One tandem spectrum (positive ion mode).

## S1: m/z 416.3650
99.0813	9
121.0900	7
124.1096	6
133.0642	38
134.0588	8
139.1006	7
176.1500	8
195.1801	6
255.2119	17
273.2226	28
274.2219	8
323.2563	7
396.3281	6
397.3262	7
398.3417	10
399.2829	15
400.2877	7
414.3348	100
Small ions: 99.0813 C6H11O+. Retention time: 339 s.

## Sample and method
Source: Homo sapiens
Mass spectrometer: maXis impact HD
Material: stool (fecal swab)
Extract: 90% ethanol-water
Method: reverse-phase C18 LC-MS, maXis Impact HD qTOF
Dataset: American Gut Phase 1 - Metabolomics
